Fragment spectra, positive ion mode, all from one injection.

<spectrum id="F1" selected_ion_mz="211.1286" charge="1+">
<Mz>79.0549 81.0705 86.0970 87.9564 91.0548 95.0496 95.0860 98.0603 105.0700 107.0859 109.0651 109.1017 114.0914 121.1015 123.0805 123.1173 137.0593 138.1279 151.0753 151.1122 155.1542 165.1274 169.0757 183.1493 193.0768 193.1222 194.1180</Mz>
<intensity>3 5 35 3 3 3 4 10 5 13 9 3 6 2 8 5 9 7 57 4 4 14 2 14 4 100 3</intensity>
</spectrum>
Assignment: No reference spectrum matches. No confident formula. Low-mass fragments fit 107.0859 C8H11+, 86.0970 C5H12N+. It comes off at 348 s.

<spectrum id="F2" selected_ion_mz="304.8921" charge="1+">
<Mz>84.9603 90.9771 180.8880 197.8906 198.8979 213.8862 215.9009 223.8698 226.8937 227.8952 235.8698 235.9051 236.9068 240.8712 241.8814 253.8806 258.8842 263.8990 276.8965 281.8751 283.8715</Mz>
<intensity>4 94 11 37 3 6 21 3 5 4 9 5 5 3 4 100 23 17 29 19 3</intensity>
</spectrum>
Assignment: Likely inorganic or metal-containing ion. It comes off at 348 s.

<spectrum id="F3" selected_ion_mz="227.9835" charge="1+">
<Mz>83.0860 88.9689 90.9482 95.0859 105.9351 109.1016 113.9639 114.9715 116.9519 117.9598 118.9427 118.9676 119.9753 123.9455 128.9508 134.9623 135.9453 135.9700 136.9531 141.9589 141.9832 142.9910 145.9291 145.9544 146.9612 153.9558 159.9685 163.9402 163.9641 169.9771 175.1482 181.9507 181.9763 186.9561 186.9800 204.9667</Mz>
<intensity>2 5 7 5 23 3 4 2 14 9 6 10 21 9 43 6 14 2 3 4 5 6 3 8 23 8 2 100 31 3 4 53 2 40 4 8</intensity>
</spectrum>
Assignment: Likely inorganic or metal-containing ion. It comes off at 349 s.

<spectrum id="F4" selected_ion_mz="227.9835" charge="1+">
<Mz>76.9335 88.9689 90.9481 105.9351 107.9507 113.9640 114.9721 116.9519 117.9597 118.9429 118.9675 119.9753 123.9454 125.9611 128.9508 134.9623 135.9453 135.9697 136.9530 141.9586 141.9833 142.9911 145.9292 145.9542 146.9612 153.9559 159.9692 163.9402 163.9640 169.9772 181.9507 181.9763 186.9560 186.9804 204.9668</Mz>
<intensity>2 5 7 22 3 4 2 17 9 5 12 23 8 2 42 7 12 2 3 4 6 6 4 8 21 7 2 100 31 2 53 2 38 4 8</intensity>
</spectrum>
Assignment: Likely inorganic or metal-containing ion. It comes off at 354 s.

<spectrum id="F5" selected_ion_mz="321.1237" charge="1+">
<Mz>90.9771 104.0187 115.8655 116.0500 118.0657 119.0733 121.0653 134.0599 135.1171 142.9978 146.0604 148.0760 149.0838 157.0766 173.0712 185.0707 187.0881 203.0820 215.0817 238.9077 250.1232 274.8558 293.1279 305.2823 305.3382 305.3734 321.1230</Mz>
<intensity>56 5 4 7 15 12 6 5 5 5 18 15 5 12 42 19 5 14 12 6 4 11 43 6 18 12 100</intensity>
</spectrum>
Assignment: C19H17N2O3+; most likely C19H16N2O3 as [M+H]+. No structure assigned. It comes off at 372 s.
Peak assignments: m/z 321.1230 precursor; m/z 293.1279 C18H17N2O2+ (CO lost); m/z 250.1232 C17H16NO+ (C2HNO2 lost); m/z 215.0817 C12H11N2O2+ (C7H6O lost); m/z 203.0820 C11H11N2O2+ (C8H6O lost); m/z 187.0881 C11H11N2O+ (C8H6O2 lost); m/z 185.0707 C11H9N2O+ (C8H8O2 lost); m/z 173.0712 C10H9N2O+ (C9H8O2 lost); m/z 157.0766 C10H9N2+ (C9H8O3 lost); m/z 148.0760 C9H10NO+ (C10H7NO2 lost); m/z 146.0604 C9H8NO+ (C10H9NO2 lost); m/z 134.0599 C8H8NO+ (C11H9NO2 lost); m/z 121.0653 C8H9O+; m/z 119.0733 C8H9N+•; m/z 118.0657 C8H8N+; m/z 116.0500 C8H6N+
Possible structures for C19H16N2O3 [M+H]+ (probability): COc1ccc(C=c2nc(O)c(=Cc3ccccc3)[nH]c2=O)cc1, p=0.35; not listed, p=0.65

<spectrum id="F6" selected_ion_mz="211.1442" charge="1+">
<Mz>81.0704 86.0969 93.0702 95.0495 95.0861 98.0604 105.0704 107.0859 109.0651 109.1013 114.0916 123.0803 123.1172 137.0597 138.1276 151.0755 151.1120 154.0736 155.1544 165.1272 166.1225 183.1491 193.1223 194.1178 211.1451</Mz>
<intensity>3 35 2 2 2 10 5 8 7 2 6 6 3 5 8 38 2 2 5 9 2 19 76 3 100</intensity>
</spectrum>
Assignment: Ion formula C11H19N2O2+; adduct and structure open. Class: Carboxylic acids and derivatives. It comes off at 381 s.
Peak assignments: m/z 211.1451 precursor; m/z 183.1491 C10H19N2O+ (CO lost); m/z 155.1544 C9H19N2+ (C2O2 lost); m/z 151.0755 C9H11O2+ (C2H8N2 lost); m/z 138.1276 C9H16N+ (C2H3NO2 lost); m/z 137.0597 C8H9O2+ (C3H10N2 lost); m/z 123.0803 C8H11O+ (C3H8N2O lost); m/z 114.0916 C6H12NO+ (C5H7NO lost); m/z 109.0651 C7H9O+ (C4H10N2O lost); m/z 107.0859 C8H11+ (C3H8N2O2 lost); m/z 105.0704 C8H9+ (C3H10N2O2 lost); m/z 98.0604 C5H8NO+ (C6H11NO lost); m/z 86.0969 C5H12N+ (C6H7NO2 lost)

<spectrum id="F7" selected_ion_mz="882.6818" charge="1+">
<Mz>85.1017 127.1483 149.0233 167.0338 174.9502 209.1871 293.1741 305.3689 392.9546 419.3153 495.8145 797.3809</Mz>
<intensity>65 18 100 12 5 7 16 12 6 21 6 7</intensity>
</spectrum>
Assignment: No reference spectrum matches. No confident formula. Low-mass fragments fit 127.1483 C9H19+, 85.1017 C6H13+. It comes off at 387 s.

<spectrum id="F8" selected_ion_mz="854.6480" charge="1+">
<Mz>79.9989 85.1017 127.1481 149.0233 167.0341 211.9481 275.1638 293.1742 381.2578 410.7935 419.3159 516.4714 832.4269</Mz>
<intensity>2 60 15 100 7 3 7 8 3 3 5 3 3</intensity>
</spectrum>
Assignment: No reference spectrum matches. No confident formula. Low-mass fragments fit 127.1481 C9H19+, 85.1017 C6H13+. It comes off at 391 s.

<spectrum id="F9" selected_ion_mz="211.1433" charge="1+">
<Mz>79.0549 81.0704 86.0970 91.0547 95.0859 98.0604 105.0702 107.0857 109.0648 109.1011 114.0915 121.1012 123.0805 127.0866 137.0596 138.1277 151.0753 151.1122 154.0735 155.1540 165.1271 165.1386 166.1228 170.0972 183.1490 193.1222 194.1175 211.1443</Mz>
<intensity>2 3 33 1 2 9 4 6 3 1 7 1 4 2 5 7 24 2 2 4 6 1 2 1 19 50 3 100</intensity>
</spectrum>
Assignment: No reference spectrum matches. No confident formula. Low-mass fragments fit 155.1540 C9H19N2+, 138.1277 C9H16N+, 107.0857 C8H11+, 105.0702 C8H9+, 86.0970 C5H12N+, 81.0704 C6H9+. It comes off at 391 s.

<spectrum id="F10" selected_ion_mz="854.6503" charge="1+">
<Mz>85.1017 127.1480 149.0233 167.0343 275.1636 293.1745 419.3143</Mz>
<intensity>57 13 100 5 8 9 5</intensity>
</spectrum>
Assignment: Tentative composition C52H88NO8+. This ion alone may not settle the call. It comes off at 392 s.
Peak assignments: m/z 419.3143 C26H43O4+; m/z 293.1745 C17H25O4+; m/z 275.1636 C17H23O3+; m/z 167.0343 C8H7O4+; m/z 149.0233 C8H5O3+; m/z 127.1480 C9H19+; m/z 85.1017 C6H13+

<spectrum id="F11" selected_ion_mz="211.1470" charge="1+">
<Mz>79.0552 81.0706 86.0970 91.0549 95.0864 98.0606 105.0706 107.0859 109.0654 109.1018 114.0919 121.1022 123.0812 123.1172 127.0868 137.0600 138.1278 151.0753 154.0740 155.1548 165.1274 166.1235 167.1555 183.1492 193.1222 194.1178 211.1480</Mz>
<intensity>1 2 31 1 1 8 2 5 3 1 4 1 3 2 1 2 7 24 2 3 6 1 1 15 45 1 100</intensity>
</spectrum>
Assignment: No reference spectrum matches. No confident formula. Low-mass fragments fit 107.0859 C8H11+, 105.0706 C8H9+. It comes off at 392 s.

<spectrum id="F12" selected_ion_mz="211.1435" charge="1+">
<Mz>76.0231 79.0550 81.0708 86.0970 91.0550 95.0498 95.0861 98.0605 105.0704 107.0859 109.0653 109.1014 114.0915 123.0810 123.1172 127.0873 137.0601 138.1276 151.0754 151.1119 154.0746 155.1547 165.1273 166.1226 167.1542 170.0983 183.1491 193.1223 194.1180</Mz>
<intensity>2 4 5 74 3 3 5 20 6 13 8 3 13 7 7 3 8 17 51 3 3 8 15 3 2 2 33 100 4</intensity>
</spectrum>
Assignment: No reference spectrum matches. No confident formula. Low-mass fragments fit 155.1547 C9H19N2+, 138.1276 C9H16N+, 123.1172 C9H15+, 123.0810 C8H11O+, 107.0859 C8H11+, 105.0704 C8H9+, 86.0970 C5H12N+, 81.0708 C6H9+. It comes off at 392 s.

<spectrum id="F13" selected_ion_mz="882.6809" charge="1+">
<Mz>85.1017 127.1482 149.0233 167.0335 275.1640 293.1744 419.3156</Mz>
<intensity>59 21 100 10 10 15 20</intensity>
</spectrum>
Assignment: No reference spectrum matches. No confident formula. Low-mass fragments fit 127.1482 C9H19+, 85.1017 C6H13+. It comes off at 393 s.

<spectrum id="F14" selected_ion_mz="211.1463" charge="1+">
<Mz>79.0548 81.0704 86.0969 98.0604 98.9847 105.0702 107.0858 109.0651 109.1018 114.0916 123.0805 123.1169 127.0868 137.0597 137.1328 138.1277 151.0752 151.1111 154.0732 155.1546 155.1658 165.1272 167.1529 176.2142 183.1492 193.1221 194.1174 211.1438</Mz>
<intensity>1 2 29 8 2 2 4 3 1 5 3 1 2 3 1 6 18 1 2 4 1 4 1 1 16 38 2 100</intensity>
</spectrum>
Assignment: Ion formula C11H19N2O2+; adduct and structure open. Class: Carboxylic acids and derivatives. It comes off at 397 s.
Peak assignments: m/z 211.1438 precursor; m/z 194.1174 C11H16NO2+ (NH3 lost); m/z 183.1492 C10H19N2O+ (CO lost); m/z 155.1546 C9H19N2+ (C2O2 lost); m/z 151.0752 C9H11O2+ (C2H8N2 lost); m/z 138.1277 C9H16N+ (C2H3NO2 lost); m/z 137.0597 C8H9O2+ (C3H10N2 lost); m/z 127.0868 C6H11N2O+ (C5H8O lost); m/z 123.0805 C8H11O+ (C3H8N2O lost); m/z 114.0916 C6H12NO+ (C5H7NO lost); m/z 109.0651 C7H9O+ (C4H10N2O lost); m/z 107.0858 C8H11+ (C3H8N2O2 lost); m/z 105.0702 C8H9+ (C3H10N2O2 lost); m/z 98.0604 C5H8NO+ (C6H11NO lost); m/z 86.0969 C5H12N+ (C6H7NO2 lost); m/z 81.0704 C6H9+ (C5H10N2O2 lost)

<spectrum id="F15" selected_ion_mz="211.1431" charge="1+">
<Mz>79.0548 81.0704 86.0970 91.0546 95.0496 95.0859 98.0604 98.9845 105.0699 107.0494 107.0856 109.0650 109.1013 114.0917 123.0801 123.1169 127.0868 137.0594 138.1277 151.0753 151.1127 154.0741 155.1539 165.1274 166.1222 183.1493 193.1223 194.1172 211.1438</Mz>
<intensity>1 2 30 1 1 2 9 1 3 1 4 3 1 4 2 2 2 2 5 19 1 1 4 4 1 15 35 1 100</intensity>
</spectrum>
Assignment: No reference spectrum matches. No confident formula. Low-mass fragments fit 155.1539 C9H19N2+, 138.1277 C9H16N+, 123.1169 C9H15+, 107.0856 C8H11+, 105.0699 C8H9+, 86.0970 C5H12N+. It comes off at 398 s.

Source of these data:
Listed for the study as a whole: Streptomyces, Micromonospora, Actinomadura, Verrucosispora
Acquired on: Q Exactive
Study design: Marine actinomycete strains isolated from sediments were cultured under identical conditions and their ethyl acetate crude extracts profiled by untargeted LC-MS/MS. The study compares metabolite profiles across strains and genera to assess the influence of taxonomy.
Medium: medium A1
Strain: PTE-019
Material: bacterial culture crude extract
Method: Q Exactive, C18, positive mode
Time: 7 days
Extract: ethyl acetate
Data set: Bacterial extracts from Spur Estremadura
Tags: Spur Estremadura, Bacteria, Marine bacteria
